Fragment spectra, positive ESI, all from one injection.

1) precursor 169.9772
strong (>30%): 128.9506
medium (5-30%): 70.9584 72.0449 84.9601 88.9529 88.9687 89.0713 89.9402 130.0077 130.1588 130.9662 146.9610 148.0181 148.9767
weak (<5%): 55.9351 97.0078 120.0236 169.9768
Reads as inorganic or metal-containing ion. (p = 0.80). Observed at 27.7 min.

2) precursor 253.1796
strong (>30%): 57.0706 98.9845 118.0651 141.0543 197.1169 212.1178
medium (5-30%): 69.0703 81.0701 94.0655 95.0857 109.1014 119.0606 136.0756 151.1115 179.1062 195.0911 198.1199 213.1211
Ion C15H25O3+, likely [M+H]+ of C15H24O3; structure open. Some main peaks are unassigned, so the spectrum may be mixed. Observed at 27.7 min.

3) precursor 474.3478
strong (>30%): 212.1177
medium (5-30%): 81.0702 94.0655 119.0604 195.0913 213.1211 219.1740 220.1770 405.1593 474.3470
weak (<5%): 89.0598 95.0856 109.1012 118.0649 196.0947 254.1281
Fragments with one fitting formula: 119.0604 C7H7N2+, 94.0655 C6H8N+, 81.0702 C6H9+. Formula: undetermined. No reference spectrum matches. Observed at 27.7 min.

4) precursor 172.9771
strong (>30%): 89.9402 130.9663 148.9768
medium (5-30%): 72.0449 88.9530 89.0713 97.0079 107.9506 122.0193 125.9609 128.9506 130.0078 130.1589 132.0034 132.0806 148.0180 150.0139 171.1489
Reads as inorganic or metal-containing ion. (p = 0.80). Observed at 27.7 min.

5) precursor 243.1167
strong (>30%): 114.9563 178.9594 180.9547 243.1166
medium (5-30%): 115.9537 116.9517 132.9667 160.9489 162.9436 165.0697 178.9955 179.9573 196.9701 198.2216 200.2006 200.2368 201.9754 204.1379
Ion formula C19H15+; adduct and structure open. This scan alone may not settle the call. Some main peaks are unassigned, so the spectrum may be mixed. Observed at 27.7 min.

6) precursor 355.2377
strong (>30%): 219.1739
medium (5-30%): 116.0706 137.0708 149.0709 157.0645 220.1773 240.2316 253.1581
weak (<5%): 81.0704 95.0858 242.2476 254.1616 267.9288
Best ion formula, uncertain: C22H31N2O2+. This spectrum alone may not be enough to confirm it. (p = 0.65). Observed at 27.7 min.
Peak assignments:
  253.1581: C18H21O+
  219.1739: C15H23O+
  157.0645: C11H9O+
  149.0709: C8H9N2O+
  137.0708: C7H9N2O+
  116.0706: C5H10NO2+
  81.0704: C6H9+
Candidates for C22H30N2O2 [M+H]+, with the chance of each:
  1-[(3,5-ditert-butyl-4-hydroxyphenyl)methyl]-3-phenylurea, CC(C)(C)c1cc(CNC(=O)Nc2ccccc2)cc(C(C)(C)C)c1O: 0.20
  something else: 0.80

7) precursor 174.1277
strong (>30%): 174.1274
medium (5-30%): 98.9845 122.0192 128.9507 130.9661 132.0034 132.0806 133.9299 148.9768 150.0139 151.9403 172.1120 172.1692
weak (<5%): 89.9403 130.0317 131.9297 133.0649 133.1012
Best ion formula, uncertain: C12H16N+. Observed at 27.7 min.

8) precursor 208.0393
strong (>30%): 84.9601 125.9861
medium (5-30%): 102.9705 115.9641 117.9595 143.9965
Probably not a sample metabolite as such: calcium adduct ion, CaC7H10N3O2+. (p = 0.80). Observed at 27.7 min.

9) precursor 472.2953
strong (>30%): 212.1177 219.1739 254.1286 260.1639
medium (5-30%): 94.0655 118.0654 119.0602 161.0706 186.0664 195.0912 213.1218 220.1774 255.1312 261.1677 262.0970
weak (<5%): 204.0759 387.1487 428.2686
Ion C30H38N3O2+, likely [M+H]+ of C30H37N3O2; structure open. (p = 0.89). Observed at 27.7 min.
Peak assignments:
  262.0970: C16H12N3O+
  260.1639: C16H22NO2+
  254.1286: C15H16N3O+
  219.1739: C15H23O+
  212.1177: C13H14N3+
  195.0912: C13H11N2+
  186.0664: C10H8N3O+
  161.0706: C9H9N2O+
  119.0602: C7H7N2+
  118.0654: C8H8N+
  94.0655: C6H8N+
Candidates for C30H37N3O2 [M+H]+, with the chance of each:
  CC(C)(C)c1cc(CCC(=O)NC(=Nc2ccccc2)Nc2ccccc2)cc(C(C)(C)C)c1O (in silico): 0.19
  something else: 0.81

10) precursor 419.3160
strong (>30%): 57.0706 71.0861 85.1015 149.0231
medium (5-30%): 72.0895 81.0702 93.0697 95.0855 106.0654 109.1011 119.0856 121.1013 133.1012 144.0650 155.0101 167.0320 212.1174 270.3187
[M+H]+ of C26H42O4; a weak lead is Diisononyl phthalate, CC(C)CCCCCCOC(=O)c1ccccc1C(=O)OCCCCCCC(C)C or something close to it. Class: Benzene and substituted derivatives. (p = 0.60). Observed at 27.8 min.
Peak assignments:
  149.0231: C8H5O3+
  133.1012: C10H13+
  121.1013: C9H13+
  119.0856: C9H11+
  109.1011: C8H13+
  95.0855: C7H11+
  93.0697: C7H9+
  85.1015: C6H13+
  81.0702: C6H9+
  71.0861: C5H11+
  57.0706: C4H9+
Candidates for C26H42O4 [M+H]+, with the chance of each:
  Diisononyl phthalate, CC(C)CCCCCCOC(=O)c1ccccc1C(=O)OCCCCCCC(C)C: 0.60
  Bis(3,5,5-trimethylhexyl) phthalate, CC(CCOC(=O)c1ccccc1C(=O)OCCC(C)CC(C)(C)C)CC(C)(C)C: 0.04
  something else: 0.36

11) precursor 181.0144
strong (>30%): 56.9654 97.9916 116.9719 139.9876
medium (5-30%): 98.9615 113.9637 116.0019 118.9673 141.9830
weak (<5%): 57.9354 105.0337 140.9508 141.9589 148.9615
Reads as inorganic or metal-containing ion. (p = 0.80). Observed at 27.8 min.

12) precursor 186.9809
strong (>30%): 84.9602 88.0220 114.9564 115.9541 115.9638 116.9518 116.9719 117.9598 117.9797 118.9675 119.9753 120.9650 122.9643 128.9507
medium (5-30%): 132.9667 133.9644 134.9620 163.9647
Reads as inorganic or metal-containing ion. (p = 0.80). Observed at 27.8 min.

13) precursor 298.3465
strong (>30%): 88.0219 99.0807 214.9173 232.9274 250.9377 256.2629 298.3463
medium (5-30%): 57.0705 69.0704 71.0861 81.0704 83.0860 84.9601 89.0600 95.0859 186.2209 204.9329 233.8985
Best ion formula, uncertain: C20H44N+. This spectrum alone may not be enough to confirm it. Some main peaks are unassigned, so the spectrum may be mixed. Observed at 27.8 min.

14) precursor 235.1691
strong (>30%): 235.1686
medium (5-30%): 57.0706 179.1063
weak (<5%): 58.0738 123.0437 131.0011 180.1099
[M+H]+ of C15H22O2; a weak lead is 3,5-Ditert-butyl-4-hydroxybenzaldehyde, CC(C)(C)c1cc(C=O)cc(C(C)(C)C)c1O or something close to it. (p = 0.58). Observed at 27.8 min.
Peak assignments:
  235.1686: C15H23O2+ precursor
  179.1063: C11H15O2+ (loss of C4H8)
  123.0437: C7H7O2+
  57.0706: C4H9+
Candidates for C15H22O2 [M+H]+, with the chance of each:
  3,5-Ditert-butyl-4-hydroxybenzaldehyde, CC(C)(C)c1cc(C=O)cc(C(C)(C)C)c1O: 0.44
  3,5-Di-tert-butylsalicylaldehyde, CC(C)(C)c1cc(C=O)c(O)c(C(C)(C)C)c1: 0.06
  something else: 0.50

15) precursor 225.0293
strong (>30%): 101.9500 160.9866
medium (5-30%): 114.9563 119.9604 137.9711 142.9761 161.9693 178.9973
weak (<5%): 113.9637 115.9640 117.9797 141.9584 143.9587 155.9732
Reads as inorganic or metal-containing ion. (p = 0.80). Observed at 27.8 min.

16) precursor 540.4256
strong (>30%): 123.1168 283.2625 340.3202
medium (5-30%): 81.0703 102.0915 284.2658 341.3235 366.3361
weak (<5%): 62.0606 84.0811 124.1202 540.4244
Ion C31H58NO6+, likely [M+H]+ of C31H57NO6; structure open. Observed at 27.8 min.

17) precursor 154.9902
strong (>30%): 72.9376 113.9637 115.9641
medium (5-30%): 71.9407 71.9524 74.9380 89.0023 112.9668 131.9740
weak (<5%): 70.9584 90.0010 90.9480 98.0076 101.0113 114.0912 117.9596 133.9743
Reads as inorganic or metal-containing ion. (p = 0.80). Observed at 27.8 min.

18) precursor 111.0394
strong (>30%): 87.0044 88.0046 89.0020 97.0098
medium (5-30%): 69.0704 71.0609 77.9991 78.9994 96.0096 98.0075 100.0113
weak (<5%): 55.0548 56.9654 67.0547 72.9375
Formula: undetermined. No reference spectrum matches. Observed at 27.8 min.

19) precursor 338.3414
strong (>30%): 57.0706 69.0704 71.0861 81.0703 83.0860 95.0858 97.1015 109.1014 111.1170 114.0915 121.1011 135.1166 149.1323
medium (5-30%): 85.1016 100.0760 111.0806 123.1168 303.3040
Probably FA 22:1 amide, C22H43NO, as [M+H]+. (p = 0.85). Observed at 27.8 min.
Peak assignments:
  303.3040: C22H39+ (loss of H2O + NH3)
  149.1323: C11H17+
  135.1166: C10H15+
  123.1168: C9H15+
  121.1011: C9H13+
  114.0915: C6H12NO+
  111.1170: C8H15+
  111.0806: C7H11O+
  109.1014: C8H13+
  100.0760: C5H10NO+
  97.1015: C7H13+
  95.0858: C7H11+
  85.1016: C6H13+
  83.0860: C6H11+
  81.0703: C6H9+
  71.0861: C5H11+
  69.0704: C5H9+
  57.0706: C4H9+

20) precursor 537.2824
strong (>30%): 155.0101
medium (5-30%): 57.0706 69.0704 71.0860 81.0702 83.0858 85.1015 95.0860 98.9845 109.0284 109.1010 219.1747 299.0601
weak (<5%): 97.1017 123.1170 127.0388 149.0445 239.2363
Fragments with one fitting formula: 109.1010 C8H13+, 109.0284 C6H5O2+, 95.0860 C7H11+, 85.1015 C6H13+, 83.0858 C6H11+, 81.0702 C6H9+, 71.0860 C5H11+, 69.0704 C5H9+. Formula candidates: C25H46O10P+ (80% of fragment height); C30H42NaO7+ (80% of fragment height). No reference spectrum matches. Observed at 27.8 min.

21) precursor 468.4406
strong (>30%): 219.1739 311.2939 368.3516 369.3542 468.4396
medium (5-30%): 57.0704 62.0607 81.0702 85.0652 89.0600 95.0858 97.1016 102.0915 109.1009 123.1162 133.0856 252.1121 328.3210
Ion C29H58NO3+, likely [M+H]+ of C29H57NO3; structure open. (p = 0.81). Observed at 27.8 min.
Peak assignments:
  468.4396: C29H58NO3+ precursor
  368.3516: C23H46NO2+
  328.3210: C20H42NO2+
  311.2939: C20H39O2+
  219.1739: C15H23O+
  123.1162: C9H15+
  109.1009: C8H13+
  102.0915: C5H12NO+
  97.1016: C7H13+
  95.0858: C7H11+
  85.0652: C5H9O+
  81.0702: C6H9+
  62.0607: C2H8NO+
  57.0704: C4H9+
Candidates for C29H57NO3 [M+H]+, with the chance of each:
  CCCCCCCCCCCCCCCCCC(=O)OCCN1C(C)(C)CC(O)CC1(C)C: 0.20
  something else: 0.80

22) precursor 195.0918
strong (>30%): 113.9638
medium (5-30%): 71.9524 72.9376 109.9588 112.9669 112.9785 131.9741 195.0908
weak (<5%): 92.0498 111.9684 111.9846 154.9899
Reads as inorganic or metal-containing ion. (p = 0.80). Observed at 27.8 min.

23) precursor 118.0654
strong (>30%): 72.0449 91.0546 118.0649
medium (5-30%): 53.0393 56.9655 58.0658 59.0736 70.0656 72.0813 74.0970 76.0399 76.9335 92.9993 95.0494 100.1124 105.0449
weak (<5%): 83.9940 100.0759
Ion formula C8H8N+; adduct and structure open. Observed at 27.8 min.

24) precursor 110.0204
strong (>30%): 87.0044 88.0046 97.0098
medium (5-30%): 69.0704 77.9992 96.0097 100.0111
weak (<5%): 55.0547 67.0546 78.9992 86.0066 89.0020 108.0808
Probably not a sample metabolite as such: magnesium adduct ion, MgC2H4N3O+. (p = 0.91). Observed at 27.8 min.

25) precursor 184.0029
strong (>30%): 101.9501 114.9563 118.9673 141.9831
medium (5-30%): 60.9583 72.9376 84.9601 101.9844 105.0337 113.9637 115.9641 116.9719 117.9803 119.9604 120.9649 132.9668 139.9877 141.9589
Reads as inorganic or metal-containing ion. (p = 0.80). Observed at 27.9 min.

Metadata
Species: Nelumbo nucifera
Mass spectrometer: Q Exactive
Study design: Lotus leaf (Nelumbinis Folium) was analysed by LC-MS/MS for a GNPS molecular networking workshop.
Material: leaf
Method: Q Exactive
Dataset: Workshop molecular network
Keywords: Lotus leaf (Nelumbinis Folium), GNPS
